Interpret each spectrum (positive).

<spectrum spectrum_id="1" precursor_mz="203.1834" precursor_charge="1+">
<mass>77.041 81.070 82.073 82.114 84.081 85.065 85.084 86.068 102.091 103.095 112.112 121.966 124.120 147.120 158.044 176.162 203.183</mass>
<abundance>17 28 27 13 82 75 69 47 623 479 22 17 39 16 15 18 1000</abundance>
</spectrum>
[M+H]+ of C11H23NO2, probably 4-Hydroxy-1-(2-hydroxyethyl)-2,2,6,6-tetramethylpiperidine, CC1(C)CC(O)CC(C)(C)N1CCO. Likely class: Piperidines. What was isolated is the M+1 isotope of that ion. Confidence 0.73. Retention time: 1.4 min.

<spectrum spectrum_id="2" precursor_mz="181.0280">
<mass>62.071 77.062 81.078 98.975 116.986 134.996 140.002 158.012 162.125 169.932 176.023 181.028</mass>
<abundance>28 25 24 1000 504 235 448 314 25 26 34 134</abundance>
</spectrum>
Probably not a sample metabolite as such: calcium adduct ion, CaC6H9N2O2+. Confidence 0.89. Retention time: 1.4 min.

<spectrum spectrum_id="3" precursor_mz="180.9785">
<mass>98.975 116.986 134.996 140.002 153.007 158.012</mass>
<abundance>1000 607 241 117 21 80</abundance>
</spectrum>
Reads as inorganic or metal-containing ion. Confidence 0.80. Retention time: 1.3 min.

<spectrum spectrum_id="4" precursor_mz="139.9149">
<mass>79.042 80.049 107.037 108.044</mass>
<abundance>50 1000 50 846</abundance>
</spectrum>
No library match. Formula: undetermined. Retention time: 2.0 min.

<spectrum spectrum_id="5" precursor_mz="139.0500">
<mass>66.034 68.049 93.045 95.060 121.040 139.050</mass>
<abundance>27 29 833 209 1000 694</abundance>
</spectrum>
[M+H]+ of C6H6N2O2, probably Urocanic acid, O=C(O)C=Cc1cnc[nH]1. Likely class: Azoles. Confidence 0.80. Retention time: 1.5 min.
Structure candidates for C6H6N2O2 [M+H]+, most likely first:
Urocanic acid, O=C(O)C=Cc1cnc[nH]1, p=0.80
something else, p=0.20
Peaks:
139.050 = C6H7N2O2+ (precursor)
121.040 = C6H5N2O+ loss of H2O
95.060 = C5H7N2+ loss of CO2
93.045 = C5H5N2+ loss of CH2O2

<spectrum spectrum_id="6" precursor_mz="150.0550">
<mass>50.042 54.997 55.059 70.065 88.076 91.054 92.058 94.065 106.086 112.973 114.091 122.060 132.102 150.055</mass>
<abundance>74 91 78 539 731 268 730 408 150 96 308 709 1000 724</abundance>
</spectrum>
Ion formula C8H8NO2+; adduct and structure open. Retention time: 1.6 min.

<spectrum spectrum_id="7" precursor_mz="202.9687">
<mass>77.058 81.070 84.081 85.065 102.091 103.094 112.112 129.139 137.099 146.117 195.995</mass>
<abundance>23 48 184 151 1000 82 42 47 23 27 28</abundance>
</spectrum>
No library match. Formula: undetermined. Retention time: 1.4 min.

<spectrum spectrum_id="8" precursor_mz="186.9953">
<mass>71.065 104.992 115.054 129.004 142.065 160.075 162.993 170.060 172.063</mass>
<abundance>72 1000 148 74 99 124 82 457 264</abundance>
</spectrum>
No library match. Formula: undetermined. Retention time: 1.3 min.

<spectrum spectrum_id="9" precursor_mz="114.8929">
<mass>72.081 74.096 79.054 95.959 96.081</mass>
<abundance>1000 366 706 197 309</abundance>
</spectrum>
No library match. Formula: undetermined. Retention time: 1.4 min.

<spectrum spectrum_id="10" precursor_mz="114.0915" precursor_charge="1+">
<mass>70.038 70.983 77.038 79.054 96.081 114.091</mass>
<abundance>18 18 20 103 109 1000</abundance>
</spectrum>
Likely formula C6H11NO ([M+H]+, ion C6H12NO+). Confidence 0.89. Retention time: 1.9 min.
Structure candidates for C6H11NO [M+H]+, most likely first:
8-oxa-3-azabicyclo[3.2.1]octane, C1CC2CNCC1O2, p=0.13
[(4R)-4-aminocyclopenten-1-yl]methanol, NC1CC=C(CO)C1, p=0.03
5-aminobicyclo[2.1.1]hexan-2-ol, NC1C2CC(O)C1C2, p=0.03
something else, p=0.81
Peaks:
114.091 = C6H12NO+ (precursor)
96.081 = C6H10N+ loss of H2O
79.054 = C6H7+ loss of H2O + NH3

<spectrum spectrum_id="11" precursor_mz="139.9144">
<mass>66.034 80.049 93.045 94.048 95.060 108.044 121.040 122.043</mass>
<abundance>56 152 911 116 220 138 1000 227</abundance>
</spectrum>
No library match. Formula: undetermined. Retention time: 1.5 min.

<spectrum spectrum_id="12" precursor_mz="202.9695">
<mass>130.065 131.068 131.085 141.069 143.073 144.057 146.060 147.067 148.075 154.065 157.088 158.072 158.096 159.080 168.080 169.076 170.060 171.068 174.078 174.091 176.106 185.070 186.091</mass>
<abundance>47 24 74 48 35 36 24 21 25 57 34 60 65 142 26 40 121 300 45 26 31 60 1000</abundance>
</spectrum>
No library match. Formula: undetermined. Retention time: 2.0 min.

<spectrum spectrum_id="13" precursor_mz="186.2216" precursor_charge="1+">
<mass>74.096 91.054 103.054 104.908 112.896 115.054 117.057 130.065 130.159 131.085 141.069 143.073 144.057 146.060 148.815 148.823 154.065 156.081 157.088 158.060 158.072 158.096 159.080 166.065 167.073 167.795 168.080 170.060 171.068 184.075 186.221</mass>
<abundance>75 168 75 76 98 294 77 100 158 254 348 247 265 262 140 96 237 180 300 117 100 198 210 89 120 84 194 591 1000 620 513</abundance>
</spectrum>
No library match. Formula: undetermined. Precursor loses C4H8 to 130.159. Fragments with one fitting formula: 130.159 C8H20N+, 74.096 C4H12N+. Retention time: 1.8 min.

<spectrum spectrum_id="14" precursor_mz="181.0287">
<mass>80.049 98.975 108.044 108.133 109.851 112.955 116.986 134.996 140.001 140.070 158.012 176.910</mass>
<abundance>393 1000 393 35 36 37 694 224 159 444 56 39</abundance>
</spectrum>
Probably not a sample metabolite as such: calcium adduct ion, CaC6H9N2O2+. Confidence 0.89. Retention time: 2.0 min.

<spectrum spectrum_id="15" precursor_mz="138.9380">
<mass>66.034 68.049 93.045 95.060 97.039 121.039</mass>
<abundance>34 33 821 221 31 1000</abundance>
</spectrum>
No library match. Formula: undetermined. Retention time: 1.5 min.

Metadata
Instrument: Thermo Fusion
Material: metabolite standards
Run type: standard
Method: positive ion mode
Study: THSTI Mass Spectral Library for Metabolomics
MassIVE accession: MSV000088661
